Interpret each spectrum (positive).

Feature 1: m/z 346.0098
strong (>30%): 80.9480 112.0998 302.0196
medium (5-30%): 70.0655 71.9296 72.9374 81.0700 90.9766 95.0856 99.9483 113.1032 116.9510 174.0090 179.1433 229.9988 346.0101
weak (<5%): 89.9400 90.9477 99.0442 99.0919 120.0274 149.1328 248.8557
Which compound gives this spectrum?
Probably not a sample metabolite as such: iron adduct ion, FeC10H14N2O8+. This scan alone may not settle the call. It comes off at 4.2 min.

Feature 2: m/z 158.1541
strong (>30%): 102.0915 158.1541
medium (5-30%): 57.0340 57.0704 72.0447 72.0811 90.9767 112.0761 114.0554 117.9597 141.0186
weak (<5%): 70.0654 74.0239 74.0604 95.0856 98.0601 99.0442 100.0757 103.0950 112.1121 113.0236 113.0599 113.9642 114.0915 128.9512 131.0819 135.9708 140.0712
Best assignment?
C9H20NO+; most likely C9H19NO as [M+H]+. No structure assigned. It comes off at 4.3 min.
Peak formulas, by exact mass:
  158.1541: C9H20NO+ precursor
  114.0915: C6H12NO+ loss of C3H8
  112.1121: C7H14N+ loss of C2H6O
  102.0915: C5H12NO+ loss of C4H8
  100.0757: C5H10NO+ loss of C4H10
  95.0856: C7H11+ loss of C2H9NO
  74.0604: C3H8NO+ loss of C6H12
  72.0811: C4H10N+ loss of C5H10O
  72.0447: C3H6NO+ loss of C6H14
  70.0654: C4H8N+ loss of C5H12O
  57.0704: C4H9+ loss of C5H11NO
  57.0340: C3H5O+ loss of C6H15N

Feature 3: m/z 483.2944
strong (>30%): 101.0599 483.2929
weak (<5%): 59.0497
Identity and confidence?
Fragments with one fitting formula: 101.0599 C5H9O2+. Ranked ion formulas (unconfirmed): C26H43O8+ (48% of fragment height). It comes off at 4.3 min.

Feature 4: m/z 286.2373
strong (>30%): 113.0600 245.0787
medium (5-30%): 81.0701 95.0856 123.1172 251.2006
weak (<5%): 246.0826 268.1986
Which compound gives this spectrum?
Best ion formula, uncertain: C16H32NO3+. This scan alone may not settle the call. Some main peaks are unassigned, so the spectrum may be mixed. It comes off at 4.3 min.

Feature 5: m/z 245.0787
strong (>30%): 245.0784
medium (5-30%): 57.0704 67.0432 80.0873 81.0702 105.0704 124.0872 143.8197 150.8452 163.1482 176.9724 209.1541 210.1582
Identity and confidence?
Best ion formula, uncertain: C12H14NaO4+. This scan alone may not settle the call. It comes off at 4.3 min.

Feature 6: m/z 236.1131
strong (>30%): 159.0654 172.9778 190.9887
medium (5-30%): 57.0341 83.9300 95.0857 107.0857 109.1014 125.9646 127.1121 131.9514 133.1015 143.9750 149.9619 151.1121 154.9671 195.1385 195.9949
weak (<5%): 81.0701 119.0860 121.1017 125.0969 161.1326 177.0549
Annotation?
[M+NH4]+ of C9H14O6, probably triacetin, CC(=O)OCC(COC(C)=O)OC(C)=O. Some main peaks are unassigned, so the spectrum may be mixed. It comes off at 4.3 min.

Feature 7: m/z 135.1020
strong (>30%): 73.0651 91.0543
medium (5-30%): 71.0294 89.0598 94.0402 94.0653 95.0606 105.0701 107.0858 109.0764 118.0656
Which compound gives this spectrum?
[M+H]+ of C6H14O3, probably 2-(2-Ethoxyethoxy)ethanol, CCOCCOCCO. Likely class: Organooxygen compounds. This scan alone may not settle the call. It comes off at 4.4 min.
Ranked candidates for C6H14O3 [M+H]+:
  2-(2-Ethoxyethoxy)ethanol, CCOCCOCCO 0.76
  something else 0.24
Peak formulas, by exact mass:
  89.0598: C4H9O2+ loss of C2H6O
  73.0651: C4H9O+ (*CCOCC)

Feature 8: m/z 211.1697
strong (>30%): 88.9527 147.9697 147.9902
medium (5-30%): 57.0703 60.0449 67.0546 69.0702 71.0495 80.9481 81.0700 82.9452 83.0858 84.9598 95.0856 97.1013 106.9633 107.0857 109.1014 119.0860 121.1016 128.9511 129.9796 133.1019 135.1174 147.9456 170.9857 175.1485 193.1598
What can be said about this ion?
The ion is C13H23O2+. Some main peaks are unassigned, so the spectrum may be mixed. It comes off at 4.4 min.

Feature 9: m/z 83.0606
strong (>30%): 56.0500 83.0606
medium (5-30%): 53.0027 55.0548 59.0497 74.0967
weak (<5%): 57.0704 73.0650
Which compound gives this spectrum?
C4H7N2+; most likely C4H6N2 as [M+H]+. No structure assigned. It comes off at 4.4 min.
Ranked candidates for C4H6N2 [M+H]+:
  Fomepizole, Cc1cn[nH]c1 0.42
  4-methylimidazole, Cc1cnc[nH]1 0.08
  something else 0.50
Peak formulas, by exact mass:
  83.0606: C4H7N2+ precursor
  56.0500: C3H6N+ loss of HCN

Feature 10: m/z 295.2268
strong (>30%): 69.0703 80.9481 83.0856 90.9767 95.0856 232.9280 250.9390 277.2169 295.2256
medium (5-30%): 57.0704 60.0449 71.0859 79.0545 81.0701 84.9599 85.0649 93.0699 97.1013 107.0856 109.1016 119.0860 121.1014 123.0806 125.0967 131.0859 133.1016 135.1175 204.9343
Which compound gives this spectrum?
The ion is C18H31O3+. It comes off at 4.4 min.
Peak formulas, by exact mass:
  295.2256: C18H31O3+ precursor
  277.2169: C18H29O2+ loss of H2O
  135.1175: C10H15+ loss of C8H16O3
  133.1016: C10H13+ loss of C8H18O3
  131.0859: C10H11+ loss of C8H20O3
  125.0967: C8H13O+ loss of C10H18O2
  123.0806: C8H11O+ loss of C10H20O2
  121.1014: C9H13+ loss of C9H18O3
  119.0860: C9H11+ loss of C9H20O3
  109.1016: C8H13+ loss of C10H18O3
  107.0856: C8H11+ loss of C10H20O3
  97.1013: C7H13+ loss of C11H18O3
  95.0856: C7H11+
  93.0699: C7H9+
  85.0649: C5H9O+
  83.0856: C6H11+
  81.0701: C6H9+
  79.0545: C6H7+
  71.0859: C5H11+
  69.0703: C5H9+
  57.0704: C4H9+

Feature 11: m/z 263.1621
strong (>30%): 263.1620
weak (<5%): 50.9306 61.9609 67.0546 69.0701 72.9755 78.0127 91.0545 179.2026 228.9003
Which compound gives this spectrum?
The ion is C14H24NaO3+. This ion alone may not settle the call. It comes off at 4.4 min.

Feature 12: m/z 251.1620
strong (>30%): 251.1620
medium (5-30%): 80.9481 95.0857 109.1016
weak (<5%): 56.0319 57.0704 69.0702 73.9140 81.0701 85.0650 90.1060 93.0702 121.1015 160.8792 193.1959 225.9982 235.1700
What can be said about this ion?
The ion is C13H24NaO3+. This ion alone may not settle the call. It comes off at 4.4 min.

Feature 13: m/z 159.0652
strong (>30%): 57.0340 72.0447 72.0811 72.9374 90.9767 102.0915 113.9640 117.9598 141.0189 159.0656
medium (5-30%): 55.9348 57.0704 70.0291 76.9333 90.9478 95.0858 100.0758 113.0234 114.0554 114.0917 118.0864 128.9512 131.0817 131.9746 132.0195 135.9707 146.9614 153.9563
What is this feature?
Best ion formula, uncertain: C7H11O4+. May be an in-source fragment. Some main peaks are unassigned, so the spectrum may be mixed. It comes off at 4.5 min.

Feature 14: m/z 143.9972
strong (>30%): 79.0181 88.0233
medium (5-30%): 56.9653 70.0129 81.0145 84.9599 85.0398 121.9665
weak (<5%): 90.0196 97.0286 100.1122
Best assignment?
Fragments with one fitting formula: 79.0181 C5H3O+. It comes off at 4.5 min.

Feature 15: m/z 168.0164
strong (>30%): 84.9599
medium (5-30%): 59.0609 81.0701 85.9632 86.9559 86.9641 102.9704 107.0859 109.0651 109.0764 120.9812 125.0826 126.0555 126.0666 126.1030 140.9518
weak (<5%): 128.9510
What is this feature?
Likely inorganic or metal-containing ion. This scan alone may not settle the call. It comes off at 4.5 min.

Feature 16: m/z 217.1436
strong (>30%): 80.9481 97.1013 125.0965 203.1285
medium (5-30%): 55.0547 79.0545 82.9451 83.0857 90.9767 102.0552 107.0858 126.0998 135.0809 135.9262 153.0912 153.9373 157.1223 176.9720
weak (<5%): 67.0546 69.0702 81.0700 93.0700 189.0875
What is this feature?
Tentatively Dimethyl azelate, COC(=O)CCCCCCCC(=O)OC (C11H20O4, [M+H]+). Likely class: Fatty Acyls. It comes off at 4.5 min.
Ranked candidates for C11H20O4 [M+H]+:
  Dimethyl azelate, COC(=O)CCCCCCCC(=O)OC 0.68
  10-Methoxy-10-oxodecanoic acid, COC(=O)CCCCCCCCC(=O)O 0.04
  something else 0.28
Peak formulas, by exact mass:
  203.1285: C10H19O4+ loss of CH2
  157.1223: C9H17O2+ loss of C2H4O2
  153.0912: C9H13O2+ loss of C2H8O2
  135.0809: C9H11O+ loss of C2H10O3
  125.0965: C8H13O+ loss of C3H8O3
  107.0858: C8H11+ loss of C3H10O4
  97.1013: C7H13+ loss of C4H8O4
  93.0700: C7H9+ loss of C4H12O4
  83.0857: C6H11+ loss of C5H10O4
  81.0700: C6H9+ loss of C5H12O4
  79.0545: C6H7+ loss of C5H14O4
  69.0702: C5H9+ loss of C6H12O4
  67.0546: C5H7+ loss of C6H14O4
  55.0547: C4H7+ loss of C7H14O4

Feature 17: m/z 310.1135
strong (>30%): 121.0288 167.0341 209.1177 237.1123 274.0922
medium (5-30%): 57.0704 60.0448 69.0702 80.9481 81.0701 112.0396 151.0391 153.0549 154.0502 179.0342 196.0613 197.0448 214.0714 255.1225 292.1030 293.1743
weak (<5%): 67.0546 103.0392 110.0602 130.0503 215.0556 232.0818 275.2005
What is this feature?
The ion is C11H20NO9+. Some main peaks are unassigned, so the spectrum may be mixed. It comes off at 4.5 min.

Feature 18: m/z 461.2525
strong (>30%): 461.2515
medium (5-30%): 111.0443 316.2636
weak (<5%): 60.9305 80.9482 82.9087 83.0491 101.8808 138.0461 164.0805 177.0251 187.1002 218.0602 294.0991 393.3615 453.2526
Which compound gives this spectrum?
Best ion formula, uncertain: C24H38NaO7+. This ion alone may not settle the call. It comes off at 4.5 min.

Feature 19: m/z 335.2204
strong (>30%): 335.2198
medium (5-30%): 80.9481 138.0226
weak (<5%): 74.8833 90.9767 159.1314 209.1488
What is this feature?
Best ion formula, uncertain: C18H32NaO4+. This ion alone may not settle the call. It comes off at 4.5 min.

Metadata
Organism or sample type: Mus musculus
MS platform: Q Exactive
Run details: time: 10 weeks; material: blood plasma
Data set: 2018 Mouse intermittent hypoxia (IH) - Blood plasma
Keywords: intermittent hypoxia, Blood plasma
